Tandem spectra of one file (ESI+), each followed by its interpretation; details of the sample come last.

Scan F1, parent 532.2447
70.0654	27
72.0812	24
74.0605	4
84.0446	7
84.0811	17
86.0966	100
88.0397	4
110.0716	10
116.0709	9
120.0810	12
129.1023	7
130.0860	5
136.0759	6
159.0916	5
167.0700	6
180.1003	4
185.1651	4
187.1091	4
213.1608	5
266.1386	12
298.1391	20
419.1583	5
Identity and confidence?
By mass alone: 159.0916 C10H11N2+, 136.0759 C8H10NO+, 130.0860 C6H12NO2+, 129.1023 C6H13N2O+, 120.0810 C8H10N+, 116.0709 C5H10NO2+, 110.0716 C5H8N3+, 86.0966 C5H12N+, 84.0811 C5H10N+, 84.0446 C4H6NO+, 72.0812 C4H10N+, 70.0654 C4H8N+. Often a marker: 86.0966 (leucine or isoleucine immonium), 84.0811 (lysine or pipecolate immonium), 70.0654 (proline immonium); isomers are possible. Retention 162 s.

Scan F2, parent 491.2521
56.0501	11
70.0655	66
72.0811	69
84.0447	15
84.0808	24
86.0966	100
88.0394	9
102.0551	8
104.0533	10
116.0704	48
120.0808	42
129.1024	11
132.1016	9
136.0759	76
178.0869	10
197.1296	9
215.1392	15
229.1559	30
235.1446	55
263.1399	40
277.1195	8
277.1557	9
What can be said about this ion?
Tentative composition C24H35N4O7+. A better scan would help confirm this. Retention 163 s.
Fragment ions: 56.0501 C3H6N+; 70.0655 C4H8N+; 72.0811 C4H10N+; 84.0447 C4H6NO+; 84.0808 C5H10N+; 86.0966 C5H12N+; 88.0394 C3H6NO2+; 102.0551 C4H8NO2+; 116.0704 C5H10NO2+; 120.0808 C8H10N+; 129.1024 C6H13N2O+; 132.1016 C6H14NO2+; 136.0759 C8H10NO+; 178.0869 C10H12NO2+; 215.1392 C10H19N2O3+; 235.1446 C13H19N2O2+; 263.1399 C14H19N2O3+; 277.1557 C15H21N2O3+

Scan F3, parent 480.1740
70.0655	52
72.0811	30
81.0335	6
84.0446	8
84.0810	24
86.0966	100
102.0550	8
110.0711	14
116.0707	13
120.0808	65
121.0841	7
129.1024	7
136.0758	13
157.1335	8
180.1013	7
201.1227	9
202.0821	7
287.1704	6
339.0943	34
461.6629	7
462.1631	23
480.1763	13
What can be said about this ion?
Tentative composition C23H27N3NaO7+. Another ion of the same compound would help confirm this. Retention 163 s.
Fragment ions: 70.0655 C4H8N+; 72.0811 C4H10N+; 81.0335 C5H5O+; 84.0446 C4H6NO+; 84.0810 C5H10N+; 86.0966 C5H12N+; 102.0550 C4H8NO2+; 110.0711 C5H8N3+; 116.0707 C5H10NO2+; 120.0808 C8H10N+; 129.1024 C6H13N2O+; 136.0758 C8H10NO+; 157.1335 C8H17N2O+; 180.1013 C10H14NO2+; 201.1227 C9H17N2O3+; 202.0821 C7H12N3O4+; 339.0943 C16H16N2NaO5+; 462.1631 C23H25N3NaO6+ loss of H2O; 480.1763 C23H27N3NaO7+ precursor

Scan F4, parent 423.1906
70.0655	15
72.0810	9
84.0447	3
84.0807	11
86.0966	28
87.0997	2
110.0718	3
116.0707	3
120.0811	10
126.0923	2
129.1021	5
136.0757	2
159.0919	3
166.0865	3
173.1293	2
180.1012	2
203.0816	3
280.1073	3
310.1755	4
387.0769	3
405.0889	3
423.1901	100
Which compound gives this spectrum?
C22H28N2NaO5+; most likely C22H28N2O5 as [M+Na]+. No structure assigned. Another ion of the same compound would help confirm this. Retention 167 s.
Fragment ions: 70.0655 C4H8N+; 72.0810 C4H10N+; 84.0447 C4H6NO+; 84.0807 C5H10N+; 86.0966 C5H12N+; 116.0707 C5H10NO2+; 120.0811 C8H10N+; 126.0923 C7H12NO+; 129.1021 C6H13N2O+; 136.0757 C8H10NO+; 159.0919 C10H11N2+; 166.0865 C9H12NO2+; 180.1012 C10H14NO2+; 203.0816 C11H11N2O2+; 280.1073 C16H17NaO3+•; 423.1901 C22H28N2NaO5+ precursor

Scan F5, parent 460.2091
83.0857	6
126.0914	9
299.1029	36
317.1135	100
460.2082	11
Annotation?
By mass alone: 126.0914 C7H12NO+, 83.0857 C6H11+. Retention 168 s.

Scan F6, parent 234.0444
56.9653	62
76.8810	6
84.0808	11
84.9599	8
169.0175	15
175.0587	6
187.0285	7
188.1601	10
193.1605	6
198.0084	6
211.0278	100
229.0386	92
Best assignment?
Probably not a sample metabolite as such: calcium adduct ion, CaC10H12NO3+. Retention 169 s.

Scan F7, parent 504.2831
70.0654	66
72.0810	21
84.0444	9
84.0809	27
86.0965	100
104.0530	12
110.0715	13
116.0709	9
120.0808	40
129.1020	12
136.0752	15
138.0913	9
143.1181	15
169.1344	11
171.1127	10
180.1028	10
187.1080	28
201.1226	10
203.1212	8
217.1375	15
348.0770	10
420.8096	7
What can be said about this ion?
By mass alone: 171.1127 C8H15N2O2+, 143.1181 C7H15N2O+, 138.0913 C8H12NO+, 129.1020 C6H13N2O+, 120.0808 C8H10N+, 116.0709 C5H10NO2+, 110.0715 C5H8N3+, 86.0965 C5H12N+, 84.0809 C5H10N+, 84.0444 C4H6NO+, 72.0810 C4H10N+, 70.0654 C4H8N+. Often a marker: 120.0808 (phenylalanine immonium), 86.0965 (leucine or isoleucine immonium), 84.0809 (lysine or pipecolate immonium); isomers are possible. Retention 171 s.

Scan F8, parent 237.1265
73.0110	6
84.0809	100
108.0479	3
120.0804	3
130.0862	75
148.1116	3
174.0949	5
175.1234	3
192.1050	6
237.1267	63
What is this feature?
C9H21N2O3S+; most likely C9H20N2O3S as [M+H]+. No structure assigned. Class: Carboxylic acids and derivatives. Retention 172 s.
Fragment ions: 73.0110 C3H5S+; 84.0809 C5H10N+; 130.0862 C6H12NO2+; 174.0949 C8H16NOS+ loss of CH5NO2; 192.1050 C8H18NO2S+ loss of CH3NO; 237.1267 C9H21N2O3S+ precursor
Ranked candidates for C9H20N2O3S [M+H]+: NC(CCCCNCC(O)CS)C(=O)O (in silico), p=14%; NCCCCC(NCC(O)CS)C(=O)O (in silico), p=3%; not listed, p=83%

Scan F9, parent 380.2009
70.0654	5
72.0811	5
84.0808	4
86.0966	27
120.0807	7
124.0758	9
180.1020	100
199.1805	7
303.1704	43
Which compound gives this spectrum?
By mass alone: 124.0758 C7H10NO+, 120.0807 C8H10N+, 86.0966 C5H12N+. Often a marker: 86.0966 (leucine or isoleucine immonium); isomers are possible. Candidate ion formulas, none certain: C19H30N3O3S+ (score 0.10, explains 88%). Retention 177 s.

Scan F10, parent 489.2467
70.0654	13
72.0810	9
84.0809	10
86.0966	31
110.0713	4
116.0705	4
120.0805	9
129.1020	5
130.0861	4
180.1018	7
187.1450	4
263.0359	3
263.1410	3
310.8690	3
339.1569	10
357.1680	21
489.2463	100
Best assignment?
By mass alone: 130.0861 C6H12NO2+, 129.1020 C6H13N2O+, 120.0805 C8H10N+, 116.0705 C5H10NO2+, 110.0713 C5H8N3+, 86.0966 C5H12N+, 84.0809 C5H10N+, 72.0810 C4H10N+, 70.0654 C4H8N+. Often a marker: 120.0805 (phenylalanine immonium), 86.0966 (leucine or isoleucine immonium), 84.0809 (lysine or pipecolate immonium); isomers are possible. Retention 178 s.

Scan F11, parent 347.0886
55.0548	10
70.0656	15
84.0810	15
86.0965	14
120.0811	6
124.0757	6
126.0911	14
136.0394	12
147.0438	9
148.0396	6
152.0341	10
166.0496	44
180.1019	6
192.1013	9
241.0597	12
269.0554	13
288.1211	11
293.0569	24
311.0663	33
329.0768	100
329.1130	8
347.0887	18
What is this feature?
Precursor loses 3 H2O to 293.0569. By mass alone: 126.0911 C7H12NO+, 124.0757 C7H10NO+, 120.0811 C8H10N+, 86.0965 C5H12N+, 84.0810 C5H10N+, 70.0656 C4H8N+, 55.0548 C4H7+. Often a marker: 84.0810 (lysine or pipecolate immonium); isomers are possible. Retention 178 s.

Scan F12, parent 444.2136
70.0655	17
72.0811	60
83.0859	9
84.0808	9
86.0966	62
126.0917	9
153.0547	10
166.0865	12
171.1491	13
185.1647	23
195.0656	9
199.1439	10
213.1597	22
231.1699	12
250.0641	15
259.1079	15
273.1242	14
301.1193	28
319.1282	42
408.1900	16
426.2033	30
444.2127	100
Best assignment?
Precursor loses H2O to 426.2033. By mass alone: 171.1491 C9H19N2O+, 166.0865 C9H12NO2+, 153.0547 C8H9O3+, 126.0917 C7H12NO+, 86.0966 C5H12N+, 84.0808 C5H10N+, 83.0859 C6H11+, 72.0811 C4H10N+, 70.0655 C4H8N+. Often a marker: 86.0966 (leucine or isoleucine immonium), 70.0655 (proline immonium); isomers are possible. Candidate ion formulas, none certain: C23H30N3O6+ (score 0.43, explains 91%). Retention 178 s.

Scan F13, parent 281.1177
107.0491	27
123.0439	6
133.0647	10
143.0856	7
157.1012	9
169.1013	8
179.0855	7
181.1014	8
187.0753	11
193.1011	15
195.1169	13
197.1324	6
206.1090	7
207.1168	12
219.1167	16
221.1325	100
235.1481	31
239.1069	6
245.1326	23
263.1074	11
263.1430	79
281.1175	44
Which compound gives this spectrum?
Tentative composition C18H17O3+. A better scan would help confirm this. Retention 179 s.
Fragment ions: 107.0491 C7H7O+; 123.0439 C7H7O2+; 133.0647 C9H9O+; 143.0856 C11H11+; 157.1012 C12H13+; 169.1013 C13H13+; 179.0855 C14H11+; 181.1014 C14H13+; 187.0753 C12H11O2+ loss of C6H6O; 193.1011 C15H13+ loss of C3H4O3; 195.1169 C15H15+ loss of C3H2O3; 197.1324 C15H17+ loss of C3O3; 207.1168 C16H15+ loss of C2H2O3; 219.1167 C17H15+ loss of CH2O3; 239.1069 C16H15O2+ loss of C2H2O; 263.1074 C18H15O2+ loss of H2O; 281.1175 C18H17O3+ precursor
Ranked candidates: Enterolactone, O=C1OCC(Cc2cccc(O)c2)C1Cc1cccc(O)c1 as [M+H-H2O]+, p=17%; O=CC(=Cc1ccc(O)cc1)CC=Cc1ccc(O)cc1 as [M+H]+, p=7%; not listed, p=76%

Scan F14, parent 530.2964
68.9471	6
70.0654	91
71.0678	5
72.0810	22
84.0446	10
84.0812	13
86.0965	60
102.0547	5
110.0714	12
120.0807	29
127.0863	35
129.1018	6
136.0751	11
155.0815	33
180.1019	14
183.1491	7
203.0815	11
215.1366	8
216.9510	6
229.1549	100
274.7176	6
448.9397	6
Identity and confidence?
Tentatively CCC(C)C(NC(=O)C1CCCN1C(=O)CNC(=O)C1CCCN1C(=O)C(N)Cc1ccccc1)C(=O)O or a related isomer (C27H39N5O6, [M+H]+). Class: Polypeptides. Retention 183 s.
Fragment ions: 70.0654 C4H8N+; 72.0810 C4H10N+; 84.0446 C4H6NO+; 84.0812 C5H10N+; 86.0965 C5H12N+; 102.0547 C4H8NO2+; 110.0714 C5H8N3+; 120.0807 C8H10N+; 127.0863 C6H11N2O+; 129.1018 C6H13N2O+; 136.0751 C8H10NO+; 155.0815 C7H11N2O2+; 180.1019 C10H14NO2+; 183.1491 C10H19N2O+; 203.0815 C11H11N2O2+; 229.1549 C11H21N2O3+
Ranked candidates for C27H39N5O6 [M+H]+: CCC(C)C(NC(=O)C1CCCN1C(=O)CNC(=O)C1CCCN1C(=O)C(N)Cc1ccccc1)C(=O)O, p=40%; CC(C)CC(NC(=O)C1CCCN1C(=O)CNC(=O)C1CCCN1C(=O)C(N)Cc1ccccc1)C(=O)O (in silico), p=4%; not listed, p=56%

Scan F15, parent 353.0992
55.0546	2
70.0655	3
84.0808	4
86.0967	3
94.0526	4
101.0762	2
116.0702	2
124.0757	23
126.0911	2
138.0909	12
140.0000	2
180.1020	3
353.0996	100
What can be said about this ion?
By mass alone: 126.0911 C7H12NO+, 124.0757 C7H10NO+, 116.0702 C5H10NO2+, 86.0967 C5H12N+, 84.0808 C5H10N+, 70.0655 C4H8N+, 55.0546 C4H7+. Often a marker: 84.0808 (lysine or pipecolate immonium); isomers are possible. Retention 184 s.

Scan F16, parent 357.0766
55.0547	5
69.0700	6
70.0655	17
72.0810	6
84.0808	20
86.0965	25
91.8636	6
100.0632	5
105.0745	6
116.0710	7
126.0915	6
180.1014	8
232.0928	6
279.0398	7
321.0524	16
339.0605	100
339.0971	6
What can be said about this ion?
By mass alone: 126.0915 C7H12NO+, 116.0710 C5H10NO2+, 86.0965 C5H12N+, 84.0808 C5H10N+, 72.0810 C4H10N+, 70.0655 C4H8N+, 69.0700 C5H9+, 55.0547 C4H7+. Often a marker: 86.0965 (leucine or isoleucine immonium), 84.0808 (lysine or pipecolate immonium), 70.0655 (proline immonium); isomers are possible. Retention 184 s.

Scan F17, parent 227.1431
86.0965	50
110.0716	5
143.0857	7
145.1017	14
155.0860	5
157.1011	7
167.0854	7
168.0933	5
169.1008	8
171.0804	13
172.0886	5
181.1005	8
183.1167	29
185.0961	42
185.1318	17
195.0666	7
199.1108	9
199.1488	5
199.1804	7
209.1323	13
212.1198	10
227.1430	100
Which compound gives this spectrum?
Precursor loses H2O to 209.1323, C2H2O to 185.1318, C3H6 to 185.0961, C4H8 to 171.0804. By mass alone: 169.1008 C13H13+, 157.1011 C12H13+, 155.0860 C12H11+, 145.1017 C11H13+, 143.0857 C11H11+. Retention 186 s.

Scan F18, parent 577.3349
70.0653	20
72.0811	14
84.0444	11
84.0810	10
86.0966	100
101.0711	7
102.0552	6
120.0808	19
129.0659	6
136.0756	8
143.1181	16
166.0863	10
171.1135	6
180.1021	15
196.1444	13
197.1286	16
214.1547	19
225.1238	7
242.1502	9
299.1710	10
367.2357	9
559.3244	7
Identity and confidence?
Tentatively CCC(C)C(NC(=O)C(N)CCC(N)=O)C(=O)NCC(=O)NC(CC(C)C)C(=O)NC(Cc1ccccc1)C(=O)O or a related isomer (C28H44N6O7, [M+H]+). Retention 188 s.
Fragment ions: 70.0653 C4H8N+; 72.0811 C4H10N+; 84.0444 C4H6NO+; 84.0810 C5H10N+; 86.0966 C5H12N+; 101.0711 C4H9N2O+; 102.0552 C4H8NO2+; 120.0808 C8H10N+; 129.0659 C5H9N2O2+; 136.0756 C8H10NO+; 143.1181 C7H15N2O+; 166.0863 C9H12NO2+; 171.1135 C8H15N2O2+; 180.1021 C10H14NO2+; 196.1444 C10H18N3O+; 197.1286 C10H17N2O2+; 214.1547 C10H20N3O2+; 225.1238 C11H17N2O3+; 242.1502 C11H20N3O3+; 299.1710 C13H23N4O4+; 559.3244 C28H43N6O6+ loss of H2O

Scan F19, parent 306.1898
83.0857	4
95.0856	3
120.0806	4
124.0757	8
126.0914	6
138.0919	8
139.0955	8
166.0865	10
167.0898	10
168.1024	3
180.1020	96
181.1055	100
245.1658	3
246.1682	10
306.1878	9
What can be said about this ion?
By mass alone: 138.0919 C8H12NO+, 126.0914 C7H12NO+, 124.0757 C7H10NO+. Retention 189 s.

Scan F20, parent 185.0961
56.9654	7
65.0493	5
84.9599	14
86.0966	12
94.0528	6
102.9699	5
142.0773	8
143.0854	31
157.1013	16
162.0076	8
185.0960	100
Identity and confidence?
Precursor loses CO to 157.1013, C2H2O to 143.0854. By mass alone: 157.1013 C12H13+, 143.0854 C11H11+. Retention 193 s.

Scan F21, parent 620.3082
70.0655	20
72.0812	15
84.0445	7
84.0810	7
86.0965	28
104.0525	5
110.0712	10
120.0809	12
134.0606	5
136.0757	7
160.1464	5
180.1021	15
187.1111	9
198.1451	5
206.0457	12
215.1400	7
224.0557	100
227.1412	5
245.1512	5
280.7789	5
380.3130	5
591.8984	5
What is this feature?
By mass alone: 136.0757 C8H10NO+, 120.0809 C8H10N+, 110.0712 C5H8N3+, 86.0965 C5H12N+, 84.0810 C5H10N+, 84.0445 C4H6NO+, 72.0812 C4H10N+, 70.0655 C4H8N+. Often a marker: 86.0965 (leucine or isoleucine immonium), 70.0655 (proline immonium); isomers are possible. Retention 197 s.

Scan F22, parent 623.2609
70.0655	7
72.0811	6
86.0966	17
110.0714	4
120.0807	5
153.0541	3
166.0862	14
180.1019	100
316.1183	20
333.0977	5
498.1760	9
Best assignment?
By mass alone: 86.0966 C5H12N+, 72.0811 C4H10N+, 70.0655 C4H8N+. Often a marker: 86.0966 (leucine or isoleucine immonium); isomers are possible. Retention 200 s.

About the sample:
Species: Homo sapiens
Instrument: Q Exactive
Sample: clinical group: rheumatoid arthritis; time: day 0 of diet; material: feces; treatment: Rox diet
Data set: Pilot Data - Human Rheumatoid arthritis
